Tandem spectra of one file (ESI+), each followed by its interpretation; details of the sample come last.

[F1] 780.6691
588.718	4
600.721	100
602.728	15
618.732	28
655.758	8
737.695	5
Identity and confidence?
Composition C47H90NO7+; not identified further. This scan alone may not settle the call. Much of the strong signal is not assigned to this ion. Observed at 1442 s.

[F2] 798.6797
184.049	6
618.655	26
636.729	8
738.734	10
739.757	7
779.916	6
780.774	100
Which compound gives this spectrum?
Composition C47H92NO8+; not identified further. This scan alone may not settle the call. Observed at 1443 s.

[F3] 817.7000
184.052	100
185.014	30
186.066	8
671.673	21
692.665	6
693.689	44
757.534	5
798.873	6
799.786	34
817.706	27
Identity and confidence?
Tentative composition C47H96N2O6P+. What was isolated is the M+2 isotope of that ion. Observed at 1445 s.

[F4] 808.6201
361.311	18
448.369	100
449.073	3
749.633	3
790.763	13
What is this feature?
Composition C47H87NO7P+; not identified further. Likely class: Glycerophospholipids. This scan alone may not settle the call. Observed at 1446 s.
Peak assignments: 361.311: C24H41O2+

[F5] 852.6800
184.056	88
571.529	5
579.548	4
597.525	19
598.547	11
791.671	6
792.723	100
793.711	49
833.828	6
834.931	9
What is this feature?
Tentative composition C50H95NO7P+. This scan alone may not settle the call. Observed at 1449 s.

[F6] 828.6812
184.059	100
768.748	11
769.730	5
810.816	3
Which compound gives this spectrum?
Composition C48H95NO7P+; not identified further. This scan alone may not settle the call. Observed at 1450 s.

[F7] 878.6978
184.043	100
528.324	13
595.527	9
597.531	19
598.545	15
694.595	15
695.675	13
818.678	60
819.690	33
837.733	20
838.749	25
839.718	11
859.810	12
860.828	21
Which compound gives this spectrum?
Likely the lipid PC O-44:5 (C52H96NO7P, [M+H]+). This scan alone may not settle the call. Observed at 1453 s.
Peak assignments: 818.678: C50H93NO5P+ (C2H4O2 lost)

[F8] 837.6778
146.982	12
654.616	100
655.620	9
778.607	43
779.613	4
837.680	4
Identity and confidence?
Likely the lipid SM 42:1;O2 (C47H95N2O6P, [M+Na]+). Observed at 1454 s.
Peak assignments: 146.982: C2H5NaO4P+; 778.607: C44H86NNaO6P+ (C3H9N lost); 837.680: C47H95N2NaO6P+ precursor

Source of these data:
Organism: Homo sapiens
Acquired on: LTQ Velos ETD
Clinical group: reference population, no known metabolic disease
Material: blood plasma
Method: LC-MS/MS lipidomics positive mode
Data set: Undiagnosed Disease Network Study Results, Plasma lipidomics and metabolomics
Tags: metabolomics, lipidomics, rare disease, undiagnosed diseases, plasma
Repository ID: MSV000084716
